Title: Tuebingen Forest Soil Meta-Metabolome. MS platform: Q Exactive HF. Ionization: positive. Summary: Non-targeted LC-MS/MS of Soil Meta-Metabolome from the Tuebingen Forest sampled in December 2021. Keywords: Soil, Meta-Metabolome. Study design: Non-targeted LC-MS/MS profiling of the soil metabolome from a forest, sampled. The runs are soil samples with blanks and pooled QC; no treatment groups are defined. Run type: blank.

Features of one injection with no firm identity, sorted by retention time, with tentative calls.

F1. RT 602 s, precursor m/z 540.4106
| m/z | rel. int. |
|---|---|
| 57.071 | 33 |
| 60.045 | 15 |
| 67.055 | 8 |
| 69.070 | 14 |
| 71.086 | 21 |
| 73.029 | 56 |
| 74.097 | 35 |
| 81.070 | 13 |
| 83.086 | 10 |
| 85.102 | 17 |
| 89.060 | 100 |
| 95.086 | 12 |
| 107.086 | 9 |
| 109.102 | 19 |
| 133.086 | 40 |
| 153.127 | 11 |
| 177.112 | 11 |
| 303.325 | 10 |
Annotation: Tentative composition C27H58NO9+. This scan alone may not settle the call. Confidence 0.89.
Assigned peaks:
  177.112: C8H17O4+
  153.127: C10H17O+
  133.086: C6H13O3+
  109.102: C8H13+
  107.086: C8H11+
  95.086: C7H11+
  89.060: C4H9O2+
  85.102: C6H13+
  83.086: C6H11+
  81.070: C6H9+
  73.029: C3H5O2+
  71.086: C5H11+
  69.070: C5H9+
  67.055: C5H7+
  57.071: C4H9+

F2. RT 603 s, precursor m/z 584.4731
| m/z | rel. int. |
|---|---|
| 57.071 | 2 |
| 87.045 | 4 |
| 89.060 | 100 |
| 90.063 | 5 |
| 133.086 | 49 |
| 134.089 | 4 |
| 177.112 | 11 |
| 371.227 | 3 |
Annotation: [M+NH4]+ of C30H62O9; a weak lead is CCCCCCCCCCCCCCOCCOCCOCCOCCOCCOCCOCCOCCO or something close to it. Class: Organooxygen compounds. Confidence 0.59.
Assigned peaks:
  177.112: C8H17O4+
  133.086: C6H13O3+
  89.060: C4H9O2+
  87.045: C4H7O2+
Ranked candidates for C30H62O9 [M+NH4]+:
  CCCCCCCCCCCCCCOCCOCCOCCOCCOCCOCCOCCOCCO: 0.59
  not listed: 0.41

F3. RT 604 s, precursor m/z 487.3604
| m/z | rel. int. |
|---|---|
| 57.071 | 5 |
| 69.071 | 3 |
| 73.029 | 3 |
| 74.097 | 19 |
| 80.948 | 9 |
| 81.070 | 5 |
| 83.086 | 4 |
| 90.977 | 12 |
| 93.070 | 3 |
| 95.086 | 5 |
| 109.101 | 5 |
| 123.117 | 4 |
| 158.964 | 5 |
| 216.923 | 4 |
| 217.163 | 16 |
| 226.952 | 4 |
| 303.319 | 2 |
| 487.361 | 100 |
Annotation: Ion formula C25H52NaO7+; adduct and structure open. This ion alone may not settle the call.

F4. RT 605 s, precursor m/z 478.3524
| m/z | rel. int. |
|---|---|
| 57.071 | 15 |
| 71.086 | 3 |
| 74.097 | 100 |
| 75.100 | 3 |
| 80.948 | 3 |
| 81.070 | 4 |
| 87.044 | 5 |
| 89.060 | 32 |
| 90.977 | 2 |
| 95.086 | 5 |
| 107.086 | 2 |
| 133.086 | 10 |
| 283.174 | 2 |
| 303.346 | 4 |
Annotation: Tentative composition C28H48NO5+. Confidence 0.64.
Assigned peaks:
  95.086: C7H11+
  87.044: C4H7O2+
  74.097: C4H12N+
  57.071: C4H9+

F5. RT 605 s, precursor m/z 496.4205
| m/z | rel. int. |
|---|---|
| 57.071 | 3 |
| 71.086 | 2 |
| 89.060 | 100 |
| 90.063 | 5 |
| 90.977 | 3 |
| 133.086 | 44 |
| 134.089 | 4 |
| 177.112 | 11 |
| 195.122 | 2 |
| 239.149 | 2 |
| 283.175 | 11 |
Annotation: C26H58NO7+; most likely C26H54O7 as [M+NH4]+. No structure assigned. Class: Organooxygen compounds. Confidence 0.90.
Ranked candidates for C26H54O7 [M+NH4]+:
  3,6,9,12,15,18-Hexaoxadotriacontan-1-ol, CCCCCCCCCCCCCCOCCOCCOCCOCCOCCOCCO: 0.30
  CCCCCCCCCCCCC(C)OCCOCCOCCOCCOCCOCCO (in silico): 0.07
  not listed: 0.63

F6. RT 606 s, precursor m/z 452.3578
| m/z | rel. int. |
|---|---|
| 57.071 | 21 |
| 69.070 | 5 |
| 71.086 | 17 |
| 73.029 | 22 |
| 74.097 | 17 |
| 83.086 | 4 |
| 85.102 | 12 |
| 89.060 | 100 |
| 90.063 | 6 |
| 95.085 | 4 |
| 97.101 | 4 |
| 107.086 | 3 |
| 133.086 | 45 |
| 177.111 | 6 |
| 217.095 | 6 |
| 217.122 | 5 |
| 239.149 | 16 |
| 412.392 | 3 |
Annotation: C23H50NO7+; most likely C23H46O7 as [M+NH4]+. No structure assigned. Confidence 0.84.
Assigned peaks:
  239.149: C10H23O6+
  133.086: C6H13O3+
  89.060: C4H9O2+
  85.102: C6H13+
  73.029: C3H5O2+
  71.086: C5H11+
  69.070: C5H9+
  57.071: C4H9+
Ranked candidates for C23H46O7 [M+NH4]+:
  CCCCCCCCCCCCOCCOCCOCCOCCOCCOC=O (in silico): 0.09
  C=CCCCCCCCCCOCCOCCOCCOCCOCCOCCO: 0.07
  not listed: 0.84

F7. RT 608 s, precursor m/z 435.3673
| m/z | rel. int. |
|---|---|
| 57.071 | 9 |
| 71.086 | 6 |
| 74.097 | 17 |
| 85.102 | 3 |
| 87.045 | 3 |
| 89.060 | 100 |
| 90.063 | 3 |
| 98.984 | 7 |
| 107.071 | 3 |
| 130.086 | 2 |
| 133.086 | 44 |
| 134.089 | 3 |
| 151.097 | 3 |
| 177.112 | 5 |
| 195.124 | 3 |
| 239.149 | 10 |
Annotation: [M+H]+ of C24H50O6; a weak lead is CCCCCCCCCCCCCCOCCOCCOCCOCCOCCO or something close to it. Class: Organooxygen compounds. Confidence 0.52.
Assigned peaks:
  239.149: C10H23O6+
  71.086: C5H11+
  57.071: C4H9+
Ranked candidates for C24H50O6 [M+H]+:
  CCCCCCCCCCCCCCOCCOCCOCCOCCOCCO: 0.52
  CCCCCCCCCCCCC(C)OCCOCCOCCOCCOCCO (in silico): 0.03
  not listed: 0.45

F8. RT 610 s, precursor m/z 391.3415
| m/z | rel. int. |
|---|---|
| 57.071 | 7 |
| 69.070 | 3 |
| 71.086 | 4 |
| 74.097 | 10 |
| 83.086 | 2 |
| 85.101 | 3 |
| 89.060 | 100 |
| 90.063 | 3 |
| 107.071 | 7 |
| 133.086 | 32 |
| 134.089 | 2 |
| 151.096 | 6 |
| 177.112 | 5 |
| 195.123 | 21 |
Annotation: Likely 2-[2-[2-(2-tetradecoxyethoxy)ethoxy]ethoxy]ethanol, CCCCCCCCCCCCCCOCCOCCOCCOCCO or a close isomer (C22H46O5, [M+H]+). Class: Organooxygen compounds. Confidence 0.71.
Assigned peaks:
  195.123: C8H19O5+
  151.096: C6H15O4+
  107.071: C4H11O3+
  71.086: C5H11+
  57.071: C4H9+
Ranked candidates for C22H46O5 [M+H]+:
  2-[2-[2-(2-tetradecoxyethoxy)ethoxy]ethoxy]ethanol, CCCCCCCCCCCCCCOCCOCCOCCOCCO: 0.71
  not listed: 0.29

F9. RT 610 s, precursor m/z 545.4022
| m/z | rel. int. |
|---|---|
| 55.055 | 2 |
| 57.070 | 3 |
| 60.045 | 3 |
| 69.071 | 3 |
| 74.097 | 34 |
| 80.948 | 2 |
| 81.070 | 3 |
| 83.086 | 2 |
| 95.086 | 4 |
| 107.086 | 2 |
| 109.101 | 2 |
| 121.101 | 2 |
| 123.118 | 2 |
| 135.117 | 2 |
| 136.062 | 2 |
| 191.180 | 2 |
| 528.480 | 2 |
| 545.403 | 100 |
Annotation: Ion formula C28H58NaO8+; adduct and structure open. This ion alone may not settle the call.

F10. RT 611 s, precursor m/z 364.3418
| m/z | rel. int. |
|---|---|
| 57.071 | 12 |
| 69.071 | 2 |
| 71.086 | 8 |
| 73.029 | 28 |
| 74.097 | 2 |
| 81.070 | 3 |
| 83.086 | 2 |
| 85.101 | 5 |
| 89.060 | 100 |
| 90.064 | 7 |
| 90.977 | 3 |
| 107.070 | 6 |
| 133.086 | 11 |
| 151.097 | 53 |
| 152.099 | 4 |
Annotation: Likely 2-[2-(2-tetradecoxyethoxy)ethoxy]ethanol, CCCCCCCCCCCCCCOCCOCCOCCO or a close isomer (C20H42O4, [M+NH4]+). Class: Organooxygen compounds. Confidence 0.70.
Assigned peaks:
  151.097: C6H15O4+
  107.070: C4H11O3+
  85.101: C6H13+
  73.029: C3H5O2+
  71.086: C5H11+
  57.071: C4H9+
Ranked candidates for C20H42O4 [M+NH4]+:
  2-[2-(2-tetradecoxyethoxy)ethoxy]ethanol, CCCCCCCCCCCCCCOCCOCCOCCO: 0.70
  not listed: 0.30

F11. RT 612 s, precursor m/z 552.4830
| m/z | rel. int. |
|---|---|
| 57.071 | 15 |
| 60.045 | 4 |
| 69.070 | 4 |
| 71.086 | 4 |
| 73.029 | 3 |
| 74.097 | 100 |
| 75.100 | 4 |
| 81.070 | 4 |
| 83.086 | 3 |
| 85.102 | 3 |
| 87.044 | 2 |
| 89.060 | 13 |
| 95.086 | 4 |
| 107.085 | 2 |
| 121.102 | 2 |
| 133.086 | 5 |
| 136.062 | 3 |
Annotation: Ion formula C30H66NO7+; adduct and structure open. Class: Organooxygen compounds. This scan alone may not settle the call. Confidence 0.93.
Assigned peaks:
  81.070: C6H9+
  57.071: C4H9+

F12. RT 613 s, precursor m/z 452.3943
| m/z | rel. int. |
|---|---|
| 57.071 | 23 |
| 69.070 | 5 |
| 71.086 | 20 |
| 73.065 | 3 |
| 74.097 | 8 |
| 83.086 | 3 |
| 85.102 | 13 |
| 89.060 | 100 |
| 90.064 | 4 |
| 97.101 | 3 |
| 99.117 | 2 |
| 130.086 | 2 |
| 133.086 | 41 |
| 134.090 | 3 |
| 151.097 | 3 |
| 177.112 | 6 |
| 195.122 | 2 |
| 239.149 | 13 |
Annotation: [M+NH4]+ of C24H50O6; a weak lead is CCCCCCCCCCCCCCOCCOCCOCCOCCOCCO or something close to it. Confidence 0.55.
Assigned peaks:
  85.102: C6H13+
  71.086: C5H11+
  69.070: C5H9+
  57.071: C4H9+
Ranked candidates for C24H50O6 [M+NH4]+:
  CCCCCCCCCCCCCCOCCOCCOCCOCCOCCO: 0.55
  not listed: 0.45

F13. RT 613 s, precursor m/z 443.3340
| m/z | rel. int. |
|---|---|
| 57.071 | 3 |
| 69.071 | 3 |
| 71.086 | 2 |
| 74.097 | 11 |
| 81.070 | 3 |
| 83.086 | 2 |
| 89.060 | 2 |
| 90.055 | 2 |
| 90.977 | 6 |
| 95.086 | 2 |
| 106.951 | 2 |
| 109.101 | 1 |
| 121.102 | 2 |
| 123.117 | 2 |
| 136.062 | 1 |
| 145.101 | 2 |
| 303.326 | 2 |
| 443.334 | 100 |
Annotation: Tentative composition C23H48NaO6+. This scan alone may not settle the call.

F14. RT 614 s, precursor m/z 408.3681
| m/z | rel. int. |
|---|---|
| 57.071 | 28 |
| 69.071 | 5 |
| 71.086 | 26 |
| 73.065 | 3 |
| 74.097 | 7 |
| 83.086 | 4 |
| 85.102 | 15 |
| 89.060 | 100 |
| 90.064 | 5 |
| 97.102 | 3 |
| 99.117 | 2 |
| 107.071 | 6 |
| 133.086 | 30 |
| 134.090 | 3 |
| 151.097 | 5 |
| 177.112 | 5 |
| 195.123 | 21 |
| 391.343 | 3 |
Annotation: [M+NH4]+ of C22H46O5; a weak lead is 2-[2-[2-(2-tetradecoxyethoxy)ethoxy]ethoxy]ethanol, CCCCCCCCCCCCCCOCCOCCOCCOCCO or something close to it. Confidence 0.56.
Assigned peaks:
  195.123: C8H19O5+
  151.097: C6H15O4+
  107.071: C4H11O3+
  85.102: C6H13+
  83.086: C6H11+
  71.086: C5H11+
  69.071: C5H9+
  57.071: C4H9+
Ranked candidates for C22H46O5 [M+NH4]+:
  2-[2-[2-(2-tetradecoxyethoxy)ethoxy]ethoxy]ethanol, CCCCCCCCCCCCCCOCCOCCOCCOCCO: 0.56
  not listed: 0.44

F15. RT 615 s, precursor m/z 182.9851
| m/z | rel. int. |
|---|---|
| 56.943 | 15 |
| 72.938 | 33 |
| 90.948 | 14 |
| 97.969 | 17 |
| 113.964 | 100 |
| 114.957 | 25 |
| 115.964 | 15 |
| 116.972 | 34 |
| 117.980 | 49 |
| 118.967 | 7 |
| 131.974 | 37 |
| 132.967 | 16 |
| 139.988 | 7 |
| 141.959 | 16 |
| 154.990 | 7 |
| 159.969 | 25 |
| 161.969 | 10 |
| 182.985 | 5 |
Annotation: Reads as inorganic or metal-containing ion. Confidence 0.80.

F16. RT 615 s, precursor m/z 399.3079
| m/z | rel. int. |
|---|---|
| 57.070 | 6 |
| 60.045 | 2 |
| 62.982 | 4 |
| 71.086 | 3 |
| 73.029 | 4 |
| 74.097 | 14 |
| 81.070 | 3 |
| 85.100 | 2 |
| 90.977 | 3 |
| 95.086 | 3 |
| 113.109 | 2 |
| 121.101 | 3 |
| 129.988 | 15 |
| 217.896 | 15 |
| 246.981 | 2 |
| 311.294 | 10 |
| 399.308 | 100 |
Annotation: Ion formula C21H44NaO5+; adduct and structure open. This ion alone may not settle the call.

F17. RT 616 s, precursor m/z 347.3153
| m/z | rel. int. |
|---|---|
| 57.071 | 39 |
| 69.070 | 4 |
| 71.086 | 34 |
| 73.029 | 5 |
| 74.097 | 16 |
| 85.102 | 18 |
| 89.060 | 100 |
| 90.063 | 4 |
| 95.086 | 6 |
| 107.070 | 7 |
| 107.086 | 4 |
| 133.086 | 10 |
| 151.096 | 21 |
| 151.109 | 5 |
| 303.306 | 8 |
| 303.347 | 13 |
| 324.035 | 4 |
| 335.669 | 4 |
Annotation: [M+H]+ of C20H42O4; a weak lead is 2-[2-(2-tetradecoxyethoxy)ethoxy]ethanol, CCCCCCCCCCCCCCOCCOCCOCCO or something close to it. Class: Organooxygen compounds. Confidence 0.69.
Assigned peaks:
  151.096: C6H15O4+
  107.086: C8H11+
  107.070: C4H11O3+
  95.086: C7H11+
  85.102: C6H13+
  73.029: C3H5O2+
  71.086: C5H11+
  69.070: C5H9+
  57.071: C4H9+
Ranked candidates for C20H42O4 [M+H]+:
  2-[2-(2-tetradecoxyethoxy)ethoxy]ethanol, CCCCCCCCCCCCCCOCCOCCOCCO: 0.69
  not listed: 0.31

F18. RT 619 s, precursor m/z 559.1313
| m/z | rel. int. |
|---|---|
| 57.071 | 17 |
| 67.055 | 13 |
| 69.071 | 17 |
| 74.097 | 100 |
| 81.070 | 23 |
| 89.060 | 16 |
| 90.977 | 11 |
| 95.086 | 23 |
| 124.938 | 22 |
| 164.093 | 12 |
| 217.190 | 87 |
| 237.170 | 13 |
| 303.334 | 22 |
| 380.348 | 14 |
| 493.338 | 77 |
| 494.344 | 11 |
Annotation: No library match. No confident formula. By mass alone: 164.093 C6H14NO4+, 95.086 C7H11+, 89.060 C4H9O2+, 81.070 C6H9+, 74.097 C4H12N+.

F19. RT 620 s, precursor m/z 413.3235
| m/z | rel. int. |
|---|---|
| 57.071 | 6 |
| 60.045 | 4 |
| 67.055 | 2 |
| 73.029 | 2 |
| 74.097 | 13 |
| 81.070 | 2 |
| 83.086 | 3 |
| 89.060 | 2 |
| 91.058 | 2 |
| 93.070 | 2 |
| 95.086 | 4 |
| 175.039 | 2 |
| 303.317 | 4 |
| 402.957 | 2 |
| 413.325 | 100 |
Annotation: Ion formula C22H46NaO5+; adduct and structure open. This ion alone may not settle the call.

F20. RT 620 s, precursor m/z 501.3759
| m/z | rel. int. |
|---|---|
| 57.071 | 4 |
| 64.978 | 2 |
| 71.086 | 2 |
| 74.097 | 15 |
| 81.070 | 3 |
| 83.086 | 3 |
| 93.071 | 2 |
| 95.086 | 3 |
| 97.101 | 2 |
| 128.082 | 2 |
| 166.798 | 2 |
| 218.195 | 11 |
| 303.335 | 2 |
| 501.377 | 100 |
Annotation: Ion formula C26H54NaO7+; adduct and structure open. This ion alone may not settle the call.

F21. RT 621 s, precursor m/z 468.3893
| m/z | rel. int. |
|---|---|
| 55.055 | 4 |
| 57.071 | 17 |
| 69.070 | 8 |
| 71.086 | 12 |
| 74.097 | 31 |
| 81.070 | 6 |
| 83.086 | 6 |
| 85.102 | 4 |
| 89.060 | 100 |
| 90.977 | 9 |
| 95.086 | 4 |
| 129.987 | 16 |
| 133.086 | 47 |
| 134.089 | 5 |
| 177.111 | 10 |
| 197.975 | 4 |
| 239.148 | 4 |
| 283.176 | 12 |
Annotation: Tentative composition C24H54NO7+. Class: Organooxygen compounds. Confidence 0.77.
Assigned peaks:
  283.176: C12H27O7+
  85.102: C6H13+
  83.086: C6H11+
  81.070: C6H9+
  71.086: C5H11+
  69.070: C5H9+
  57.071: C4H9+
  55.055: C4H7+

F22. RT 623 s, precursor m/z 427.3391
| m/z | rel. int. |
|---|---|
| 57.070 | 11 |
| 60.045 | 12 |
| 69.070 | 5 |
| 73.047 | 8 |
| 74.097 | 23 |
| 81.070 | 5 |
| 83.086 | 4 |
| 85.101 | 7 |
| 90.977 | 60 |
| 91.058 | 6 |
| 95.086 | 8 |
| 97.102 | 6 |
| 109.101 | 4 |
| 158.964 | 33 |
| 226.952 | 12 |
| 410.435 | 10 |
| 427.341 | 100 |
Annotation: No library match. No confident formula. By mass alone: 97.102 C7H13+, 95.086 C7H11+, 85.101 C6H13+, 83.086 C6H11+, 81.070 C6H9+, 74.097 C4H12N+, 69.070 C5H9+, 60.045 C2H6NO+, 57.070 C4H9+.

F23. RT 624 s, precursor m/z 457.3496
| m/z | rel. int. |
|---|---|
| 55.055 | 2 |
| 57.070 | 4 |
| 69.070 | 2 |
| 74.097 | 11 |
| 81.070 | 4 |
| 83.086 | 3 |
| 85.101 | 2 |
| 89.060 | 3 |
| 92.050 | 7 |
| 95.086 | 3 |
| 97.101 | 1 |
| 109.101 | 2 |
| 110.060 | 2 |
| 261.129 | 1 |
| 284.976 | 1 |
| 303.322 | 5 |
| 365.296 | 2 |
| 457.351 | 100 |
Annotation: Ion formula C24H50NaO6+; adduct and structure open. This ion alone may not settle the call.

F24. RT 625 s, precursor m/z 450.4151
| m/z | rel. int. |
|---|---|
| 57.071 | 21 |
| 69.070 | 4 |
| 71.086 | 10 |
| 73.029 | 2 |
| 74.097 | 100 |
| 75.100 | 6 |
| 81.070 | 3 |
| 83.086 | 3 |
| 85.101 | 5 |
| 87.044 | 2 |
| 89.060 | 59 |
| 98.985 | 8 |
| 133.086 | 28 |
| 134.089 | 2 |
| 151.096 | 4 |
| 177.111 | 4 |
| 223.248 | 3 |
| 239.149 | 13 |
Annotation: Tentative composition C25H56NO5+. Confidence 0.66.
Assigned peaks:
  85.101: C6H13+
  71.086: C5H11+
  57.071: C4H9+

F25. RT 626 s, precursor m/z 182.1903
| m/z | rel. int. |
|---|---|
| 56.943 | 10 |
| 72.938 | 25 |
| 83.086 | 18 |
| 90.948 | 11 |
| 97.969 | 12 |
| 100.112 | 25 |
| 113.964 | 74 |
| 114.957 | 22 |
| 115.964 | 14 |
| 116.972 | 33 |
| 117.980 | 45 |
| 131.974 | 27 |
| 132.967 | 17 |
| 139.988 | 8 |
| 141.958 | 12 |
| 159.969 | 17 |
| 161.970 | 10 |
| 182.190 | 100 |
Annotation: C12H24N+; most likely C12H23N as [M+H]+. No structure assigned. Much of the strong signal is not assigned to this ion.
